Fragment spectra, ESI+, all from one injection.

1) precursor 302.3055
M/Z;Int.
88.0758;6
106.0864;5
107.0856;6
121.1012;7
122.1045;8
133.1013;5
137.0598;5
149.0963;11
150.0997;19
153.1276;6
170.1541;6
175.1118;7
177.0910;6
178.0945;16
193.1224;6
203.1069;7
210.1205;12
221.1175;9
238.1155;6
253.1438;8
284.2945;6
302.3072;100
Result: The ion is C18H40NO2+. RT = 9.5 min

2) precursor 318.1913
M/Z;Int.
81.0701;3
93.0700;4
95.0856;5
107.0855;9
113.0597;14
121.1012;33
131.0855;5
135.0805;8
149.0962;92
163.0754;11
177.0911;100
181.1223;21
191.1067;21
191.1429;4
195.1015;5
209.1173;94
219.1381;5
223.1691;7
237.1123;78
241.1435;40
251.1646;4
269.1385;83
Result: Likely formula C15H24O6 ([M+NH4]+, ion C15H28NO6+). (p = 1.00). RT = 9.6 min.
Peak assignments: 95.0856: C7H11+; 107.0855: C8H11+; 113.0597: C6H9O2+; 121.1012: C9H13+; 131.0855: C10H11+; 135.0805: C9H11O+; 149.0962: C10H13O+; 163.0754: C10H11O2+; 181.1223: C11H17O2+; 191.1067: C12H15O2+; 209.1173: C12H17O3+; 219.1381: C14H19O2+ loss of CH9NO4; 223.1691: C14H23O2+ loss of CH5NO4; 237.1123: C13H17O4+ loss of C2H11NO2; 241.1435: C13H21O4+ loss of C2H7NO2; 269.1385: C14H21O5+ loss of CH7NO

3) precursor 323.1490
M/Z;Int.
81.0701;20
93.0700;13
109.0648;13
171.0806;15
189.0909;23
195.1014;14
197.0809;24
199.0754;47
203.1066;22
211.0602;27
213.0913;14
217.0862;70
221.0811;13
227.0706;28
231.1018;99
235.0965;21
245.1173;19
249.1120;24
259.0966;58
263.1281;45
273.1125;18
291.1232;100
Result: Tentatively COC(=O)CCC(C)=CCC1=C(C)C(=O)C(OC)=C(OC)C1=O or a related isomer (C17H22O6, [M+H]+). (p = 0.51). RT = 9.6 min.
Peak assignments: 81.0701: C6H9+; 93.0700: C7H9+; 109.0648: C7H9O+; 171.0806: C12H11O+; 189.0909: C12H13O2+; 195.1014: C11H15O3+; 197.0809: C10H13O4+; 203.1066: C13H15O2+; 211.0602: C10H11O5+; 213.0913: C14H13O2+; 217.0862: C13H13O3+; 221.0811: C12H13O4+; 227.0706: C14H11O3+ loss of C3H12O3; 231.1018: C14H15O3+ loss of C3H8O3; 235.0965: C13H15O4+ loss of C4H8O2; 245.1173: C15H17O3+ loss of C2H6O3; 249.1120: C14H17O4+ loss of C3H6O2; 259.0966: C15H15O4+ loss of C2H8O2; 263.1281: C15H19O4+ loss of C2H4O2; 273.1125: C16H17O4+ loss of CH6O2; 291.1232: C16H19O5+ loss of CH4O
Chance of each structure for C17H22O6 [M+H]+: 35% COC(=O)CCC(C)=CCC1=C(C)C(=O)C(OC)=C(OC)C1=O; 3% COC(=O)C1CCC(C2=C(C)C(=O)C(OC)=C(OC)C2=O)CC1; 62% other

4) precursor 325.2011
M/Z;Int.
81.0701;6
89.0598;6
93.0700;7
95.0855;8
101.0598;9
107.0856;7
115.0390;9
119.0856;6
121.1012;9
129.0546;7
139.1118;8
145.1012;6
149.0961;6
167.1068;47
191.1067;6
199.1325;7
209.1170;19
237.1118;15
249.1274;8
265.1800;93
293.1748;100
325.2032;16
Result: Likely formula C18H28O5 ([M+H]+, ion C18H29O5+). (p = 0.90). RT = 9.6 min.
Peak assignments: 81.0701: C6H9+; 93.0700: C7H9+; 95.0855: C7H11+; 101.0598: C5H9O2+; 107.0856: C8H11+; 115.0390: C5H7O3+; 119.0856: C9H11+; 121.1012: C9H13+; 129.0546: C6H9O3+; 139.1118: C9H15O+; 145.1012: C11H13+; 149.0961: C10H13O+; 167.1068: C10H15O2+; 191.1067: C12H15O2+; 199.1325: C11H19O3+; 209.1170: C12H17O3+; 237.1118: C13H17O4+ loss of C5H12O; 265.1800: C16H25O3+ loss of C2H4O2; 293.1748: C17H25O4+ loss of CH4O; 325.2032: C18H29O5+ (precursor)

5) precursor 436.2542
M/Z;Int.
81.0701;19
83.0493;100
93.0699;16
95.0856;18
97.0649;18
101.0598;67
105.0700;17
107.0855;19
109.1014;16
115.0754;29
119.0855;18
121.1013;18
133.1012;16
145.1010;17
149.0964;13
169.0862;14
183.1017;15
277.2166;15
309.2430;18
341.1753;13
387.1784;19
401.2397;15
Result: Tentative composition C20H38NO9+. This ion alone may not settle the call. (p = 0.83). RT = 9.6 min.
Peak assignments: 81.0701: C6H9+; 83.0493: C5H7O+; 93.0699: C7H9+; 95.0856: C7H11+; 97.0649: C6H9O+; 101.0598: C5H9O2+; 105.0700: C8H9+; 107.0855: C8H11+; 109.1014: C8H13+; 115.0754: C6H11O2+; 119.0855: C9H11+; 121.1013: C9H13+; 133.1012: C10H13+; 145.1010: C11H13+; 149.0964: C10H13O+; 169.0862: C9H13O3+; 183.1017: C10H15O3+; 277.2166: C18H29O2+; 309.2430: C19H33O3+

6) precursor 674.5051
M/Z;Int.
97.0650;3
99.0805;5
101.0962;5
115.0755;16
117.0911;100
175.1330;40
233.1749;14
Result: Likely PPG (11), CC(O)COC(C)COC(C)COC(C)COC(C)COC(C)COC(C)COC(C)COC(C)COC(C)COC(C)CO (C33H68O12, [M+NH4]+). Likely class: Organooxygen compounds. (p = 0.71). RT = 9.6 min.
Peak assignments: 99.0805: C6H11O+; 101.0962: C6H13O+; 115.0755: C6H11O2+; 117.0911: C6H13O2+; 175.1330: C9H19O3+; 233.1749: C12H25O4+
Chance of each structure for C33H68O12 [M+NH4]+: 71% PPG (11), CC(O)COC(C)COC(C)COC(C)COC(C)COC(C)COC(C)COC(C)COC(C)COC(C)COC(C)CO; 29% other

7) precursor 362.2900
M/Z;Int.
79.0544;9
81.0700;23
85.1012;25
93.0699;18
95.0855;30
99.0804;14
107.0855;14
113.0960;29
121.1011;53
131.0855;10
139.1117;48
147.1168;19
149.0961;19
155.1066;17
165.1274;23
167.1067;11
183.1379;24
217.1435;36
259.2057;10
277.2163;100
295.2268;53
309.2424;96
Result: A weak lead: FA 18:1;O3 methyl ester, C19H36O5, [M+NH4]+. (p = 0.56). RT = 9.7 min.
Peak assignments: 79.0544: C6H7+; 81.0700: C6H9+; 85.1012: C6H13+; 93.0699: C7H9+; 95.0855: C7H11+; 99.0804: C6H11O+; 107.0855: C8H11+; 113.0960: C7H13O+; 121.1011: C9H13+; 131.0855: C10H11+; 139.1117: C9H15O+; 147.1168: C11H15+; 149.0961: C10H13O+; 155.1066: C9H15O2+; 165.1274: C11H17O+; 167.1067: C10H15O2+; 183.1379: C11H19O2+; 217.1435: C11H21O4+; 259.2057: C18H27O+; 277.2163: C18H29O2+ loss of CH11NO3; 295.2268: C18H31O3+ loss of CH9NO2; 309.2424: C19H33O3+ loss of 2 H2O + NH3

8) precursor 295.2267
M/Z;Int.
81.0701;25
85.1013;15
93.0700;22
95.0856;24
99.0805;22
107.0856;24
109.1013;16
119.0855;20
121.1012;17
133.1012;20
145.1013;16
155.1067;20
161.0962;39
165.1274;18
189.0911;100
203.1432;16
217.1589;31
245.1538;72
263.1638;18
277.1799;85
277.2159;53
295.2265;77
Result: Tentative composition C18H31O3+. (p = 0.72). RT = 9.7 min.
Peak assignments: 81.0701: C6H9+; 85.1013: C6H13+; 93.0700: C7H9+; 95.0856: C7H11+; 99.0805: C6H11O+; 107.0856: C8H11+; 109.1013: C8H13+; 119.0855: C9H11+; 121.1012: C9H13+; 133.1012: C10H13+; 145.1013: C11H13+; 155.1067: C9H15O2+; 161.0962: C11H13O+; 165.1274: C11H17O+; 217.1589: C15H21O+ loss of C3H10O2; 277.2159: C18H29O2+ loss of H2O; 295.2265: C18H31O3+ (precursor)

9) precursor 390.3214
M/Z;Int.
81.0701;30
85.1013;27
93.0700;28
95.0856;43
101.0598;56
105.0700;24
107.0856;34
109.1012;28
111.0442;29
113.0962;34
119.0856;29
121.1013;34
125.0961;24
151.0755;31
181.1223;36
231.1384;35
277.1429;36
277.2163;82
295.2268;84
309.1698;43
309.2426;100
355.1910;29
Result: Tentative composition C21H44NO5+. A better scan would help confirm this. (p = 0.74). RT = 9.7 min.
Peak assignments: 81.0701: C6H9+; 85.1013: C6H13+; 93.0700: C7H9+; 95.0856: C7H11+; 101.0598: C5H9O2+; 105.0700: C8H9+; 107.0856: C8H11+; 109.1012: C8H13+; 111.0442: C6H7O2+; 113.0962: C7H13O+; 119.0856: C9H11+; 121.1013: C9H13+; 125.0961: C8H13O+; 151.0755: C9H11O2+; 181.1223: C11H17O2+; 277.2163: C18H29O2+; 295.2268: C18H31O3+ loss of C3H13NO2; 309.2426: C19H33O3+ loss of C2H11NO2

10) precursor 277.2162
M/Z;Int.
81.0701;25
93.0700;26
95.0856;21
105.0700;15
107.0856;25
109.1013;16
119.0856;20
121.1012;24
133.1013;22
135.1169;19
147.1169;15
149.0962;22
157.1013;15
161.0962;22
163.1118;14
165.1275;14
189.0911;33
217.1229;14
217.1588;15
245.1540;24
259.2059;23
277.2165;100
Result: The ion is C18H29O2+. (p = 1.00). RT = 9.7 min.
Peak assignments: 81.0701: C6H9+; 93.0700: C7H9+; 95.0856: C7H11+; 105.0700: C8H9+; 107.0856: C8H11+; 109.1013: C8H13+; 119.0856: C9H11+; 121.1012: C9H13+; 133.1013: C10H13+; 135.1169: C10H15+; 147.1169: C11H15+; 149.0962: C10H13O+; 161.0962: C11H13O+; 163.1118: C11H15O+; 165.1275: C11H17O+; 217.1588: C15H21O+ loss of C3H8O; 259.2059: C18H27O+ loss of H2O; 277.2165: C18H29O2+ (precursor)

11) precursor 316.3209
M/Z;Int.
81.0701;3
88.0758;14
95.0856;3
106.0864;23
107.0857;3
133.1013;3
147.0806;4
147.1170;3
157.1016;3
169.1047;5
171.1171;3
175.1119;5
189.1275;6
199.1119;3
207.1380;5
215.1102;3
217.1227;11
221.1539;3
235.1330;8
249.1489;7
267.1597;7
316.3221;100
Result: Tentative composition C19H42NO2+. A better scan would help confirm this. RT = 9.7 min

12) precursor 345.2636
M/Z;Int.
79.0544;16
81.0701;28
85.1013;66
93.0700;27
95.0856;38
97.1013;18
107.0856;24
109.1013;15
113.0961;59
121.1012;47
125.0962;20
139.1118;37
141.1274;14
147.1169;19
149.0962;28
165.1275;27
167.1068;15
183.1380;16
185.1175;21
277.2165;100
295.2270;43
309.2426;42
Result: A weak lead: FA 18:1;O3 methyl ester, C19H36O5, [M+H]+. (p = 0.54). RT = 9.7 min.
Peak assignments: 79.0544: C6H7+; 81.0701: C6H9+; 85.1013: C6H13+; 93.0700: C7H9+; 95.0856: C7H11+; 97.1013: C7H13+; 107.0856: C8H11+; 109.1013: C8H13+; 113.0961: C7H13O+; 121.1012: C9H13+; 125.0962: C8H13O+; 139.1118: C9H15O+; 141.1274: C9H17O+; 147.1169: C11H15+; 149.0962: C10H13O+; 165.1275: C11H17O+; 167.1068: C10H15O2+; 183.1380: C11H19O2+; 185.1175: C10H17O3+; 277.2165: C18H29O2+ loss of CH8O3; 295.2270: C18H31O3+ loss of CH6O2; 309.2426: C19H33O3+ loss of 2 H2O

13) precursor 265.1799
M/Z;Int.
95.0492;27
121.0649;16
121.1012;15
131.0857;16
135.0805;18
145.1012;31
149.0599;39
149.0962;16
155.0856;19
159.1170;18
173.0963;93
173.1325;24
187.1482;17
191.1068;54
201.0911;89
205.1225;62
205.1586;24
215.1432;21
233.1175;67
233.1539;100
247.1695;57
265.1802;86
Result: Likely formula C16H24O3 ([M+H]+, ion C16H25O3+). (p = 0.85). RT = 9.7 min.
Peak assignments: 95.0492: C6H7O+; 121.0649: C8H9O+; 121.1012: C9H13+; 131.0857: C10H11+; 135.0805: C9H11O+; 145.1012: C11H13+; 149.0599: C9H9O2+; 149.0962: C10H13O+; 159.1170: C12H15+; 173.1325: C13H17+ loss of C3H8O3; 187.1482: C14H19+ loss of C2H6O3; 191.1068: C12H15O2+ loss of C4H10O; 205.1225: C13H17O2+ loss of C3H8O; 205.1586: C14H21O+ loss of C2H4O2; 215.1432: C15H19O+ loss of CH6O2; 233.1539: C15H21O2+ loss of CH4O; 247.1695: C16H23O2+ loss of H2O; 265.1802: C16H25O3+ (precursor)

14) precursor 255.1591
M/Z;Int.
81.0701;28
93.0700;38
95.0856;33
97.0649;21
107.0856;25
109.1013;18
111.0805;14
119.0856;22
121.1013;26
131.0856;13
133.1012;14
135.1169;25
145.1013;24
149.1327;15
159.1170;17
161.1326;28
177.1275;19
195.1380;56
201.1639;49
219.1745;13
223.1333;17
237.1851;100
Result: Tentative composition C14H23O4+. (p = 0.80). RT = 9.8 min.
Peak assignments: 81.0701: C6H9+; 93.0700: C7H9+; 95.0856: C7H11+; 97.0649: C6H9O+; 107.0856: C8H11+; 109.1013: C8H13+; 111.0805: C7H11O+; 119.0856: C9H11+; 121.1013: C9H13+; 131.0856: C10H11+; 133.1012: C10H13+; 135.1169: C10H15+; 145.1013: C11H13+; 149.1327: C11H17+; 159.1170: C12H15+ loss of C2H8O4; 161.1326: C12H17+ loss of C2H6O4; 177.1275: C12H17O+ loss of C2H6O3; 195.1380: C12H19O2+ loss of C2H4O2; 223.1333: C13H19O3+ loss of CH4O

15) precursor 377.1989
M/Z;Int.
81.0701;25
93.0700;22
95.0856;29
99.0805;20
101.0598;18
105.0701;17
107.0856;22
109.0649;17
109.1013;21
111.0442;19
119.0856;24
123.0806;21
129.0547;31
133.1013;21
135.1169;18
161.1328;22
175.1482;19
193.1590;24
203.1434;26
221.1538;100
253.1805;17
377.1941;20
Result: Tentative composition C18H33O6S+. A better scan would help confirm this. (p = 0.69). RT = 9.8 min.
Peak assignments: 81.0701: C6H9+; 93.0700: C7H9+; 95.0856: C7H11+; 99.0805: C6H11O+; 101.0598: C5H9O2+; 105.0701: C8H9+; 107.0856: C8H11+; 109.0649: C7H9O+; 109.1013: C8H13+; 111.0442: C6H7O2+; 119.0856: C9H11+; 123.0806: C8H11O+; 129.0547: C6H9O3+; 133.1013: C10H13+; 135.1169: C10H15+; 161.1328: C12H17+; 175.1482: C13H19+; 193.1590: C13H21O+; 203.1434: C14H19O+; 221.1538: C14H21O2+; 253.1805: C15H25O3+

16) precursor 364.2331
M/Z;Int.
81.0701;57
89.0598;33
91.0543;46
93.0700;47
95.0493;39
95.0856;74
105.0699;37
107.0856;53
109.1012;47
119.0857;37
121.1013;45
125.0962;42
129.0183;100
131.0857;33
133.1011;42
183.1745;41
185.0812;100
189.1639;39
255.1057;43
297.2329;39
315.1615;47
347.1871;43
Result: Likely formula C17H30O7 ([M+NH4]+, ion C17H34NO7+). A better scan would help confirm this. (p = 0.91). RT = 9.9 min.
Peak assignments: 81.0701: C6H9+; 89.0598: C4H9O2+; 91.0543: C7H7+; 93.0700: C7H9+; 95.0493: C6H7O+; 95.0856: C7H11+; 105.0699: C8H9+; 107.0856: C8H11+; 109.1012: C8H13+; 119.0857: C9H11+; 121.1013: C9H13+; 125.0962: C8H13O+; 129.0183: C5H5O4+; 131.0857: C10H11+; 133.1011: C10H13+; 183.1745: C12H23O+; 185.0812: C9H13O4+; 189.1639: C14H21+

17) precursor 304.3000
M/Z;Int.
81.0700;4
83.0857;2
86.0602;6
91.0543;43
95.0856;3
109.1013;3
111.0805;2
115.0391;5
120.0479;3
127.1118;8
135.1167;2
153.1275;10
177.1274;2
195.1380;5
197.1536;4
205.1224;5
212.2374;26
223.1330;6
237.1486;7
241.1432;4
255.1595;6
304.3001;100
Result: Tentative composition C21H38N+. Likely class: Benzene and substituted derivatives. (p = 0.89). RT = 9.9 min.
Peak assignments: 81.0700: C6H9+; 83.0857: C6H11+; 91.0543: C7H7+; 95.0856: C7H11+; 109.1013: C8H13+; 135.1167: C10H15+; 212.2374: C14H30N+ loss of C7H8; 304.3001: C21H38N+ (precursor)

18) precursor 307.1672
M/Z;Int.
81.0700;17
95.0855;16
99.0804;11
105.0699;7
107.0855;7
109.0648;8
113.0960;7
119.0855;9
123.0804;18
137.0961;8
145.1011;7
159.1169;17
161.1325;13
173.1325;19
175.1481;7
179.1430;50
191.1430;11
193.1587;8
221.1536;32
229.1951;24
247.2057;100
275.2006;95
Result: By mass alone: 173.1325 C13H17+, 161.1325 C12H17+, 159.1169 C12H15+, 145.1011 C11H13+, 137.0961 C9H13O+, 123.0804 C8H11O+, 119.0855 C9H11+, 113.0960 C7H13O+, 109.0648 C7H9O+, 107.0855 C8H11+, 105.0699 C8H9+, 99.0804 C6H11O+, 95.0855 C7H11+, 81.0700 C6H9+. No formula scored well. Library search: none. RT = 9.9 min

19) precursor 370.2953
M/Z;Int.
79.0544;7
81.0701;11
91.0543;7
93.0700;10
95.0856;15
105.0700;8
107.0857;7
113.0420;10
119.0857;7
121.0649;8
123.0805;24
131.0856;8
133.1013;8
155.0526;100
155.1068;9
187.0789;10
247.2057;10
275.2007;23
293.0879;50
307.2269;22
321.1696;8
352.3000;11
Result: The ion is C21H40NO4+. A better scan would help confirm this. Much of the strong signal is not assigned to this ion. RT = 10.0 min

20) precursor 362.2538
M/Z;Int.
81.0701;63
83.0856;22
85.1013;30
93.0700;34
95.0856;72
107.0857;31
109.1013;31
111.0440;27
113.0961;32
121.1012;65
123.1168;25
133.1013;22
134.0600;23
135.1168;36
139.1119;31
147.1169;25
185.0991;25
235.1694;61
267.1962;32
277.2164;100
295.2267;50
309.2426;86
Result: The ion is C18H36NO6+. Likely class: Fatty Acyls. A better scan would help confirm this. (p = 0.94). RT = 10.0 min.
Peak assignments: 81.0701: C6H9+; 83.0856: C6H11+; 85.1013: C6H13+; 93.0700: C7H9+; 95.0856: C7H11+; 107.0857: C8H11+; 109.1013: C8H13+; 111.0440: C6H7O2+; 113.0961: C7H13O+; 121.1012: C9H13+; 123.1168: C9H15+; 133.1013: C10H13+; 135.1168: C10H15+; 139.1119: C9H15O+; 147.1169: C11H15+; 235.1694: C15H23O2+; 267.1962: C16H27O3+ loss of C2H9NO3

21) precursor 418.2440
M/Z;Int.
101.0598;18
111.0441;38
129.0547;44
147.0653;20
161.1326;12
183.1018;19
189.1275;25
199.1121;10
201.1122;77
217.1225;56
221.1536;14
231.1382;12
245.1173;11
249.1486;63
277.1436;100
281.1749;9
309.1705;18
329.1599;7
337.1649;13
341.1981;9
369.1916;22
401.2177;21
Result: The ion is C20H36NO8+. (p = 0.98). RT = 10.0 min.
Peak assignments: 101.0598: C5H9O2+; 111.0441: C6H7O2+; 129.0547: C6H9O3+; 147.0653: C6H11O4+; 161.1326: C12H17+; 183.1018: C10H15O3+; 189.1275: C13H17O+; 199.1121: C14H15O+; 201.1122: C10H17O4+; 217.1225: C14H17O2+; 221.1536: C14H21O2+; 281.1749: C16H25O4+; 309.1705: C17H25O5+; 329.1599: C16H25O7+ loss of C4H11NO; 337.1649: C18H25O6+ loss of C2H11NO2; 369.1916: C19H29O7+ loss of CH7NO; 401.2177: C20H33O8+ loss of NH3

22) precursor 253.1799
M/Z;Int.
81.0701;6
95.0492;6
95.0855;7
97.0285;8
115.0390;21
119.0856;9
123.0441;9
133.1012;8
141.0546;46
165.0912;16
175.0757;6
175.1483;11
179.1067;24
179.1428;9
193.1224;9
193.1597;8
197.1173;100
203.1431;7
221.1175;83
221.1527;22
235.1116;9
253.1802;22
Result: Likely formula C15H24O3 ([M+H]+, ion C15H25O3+). (p = 0.83). RT = 10.0 min.
Peak assignments: 81.0701: C6H9+; 95.0492: C6H7O+; 95.0855: C7H11+; 97.0285: C5H5O2+; 115.0390: C5H7O3+; 119.0856: C9H11+; 123.0441: C7H7O2+; 133.1012: C10H13+; 141.0546: C7H9O3+; 165.0912: C10H13O2+ loss of C5H12O; 175.1483: C13H19+ loss of C2H6O3; 179.1067: C11H15O2+ loss of C4H10O; 179.1428: C12H19O+ loss of C3H6O2; 193.1224: C12H17O2+ loss of C3H8O; 193.1597: C13H21O+ loss of C2H4O2; 197.1173: C11H17O3+ loss of C4H8; 203.1431: C14H19O+ loss of CH6O2; 253.1802: C15H25O3+ (precursor)

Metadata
Source given for the study: environmental samples
Mass spectrometer: Q Exactive
Study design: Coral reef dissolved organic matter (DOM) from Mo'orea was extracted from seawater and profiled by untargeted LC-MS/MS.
Material: seawater DOM (PPL extract)
Setting: coral reef, Mo'orea
Method: Q Exactive LC-MS/MS, PPL extract
Study: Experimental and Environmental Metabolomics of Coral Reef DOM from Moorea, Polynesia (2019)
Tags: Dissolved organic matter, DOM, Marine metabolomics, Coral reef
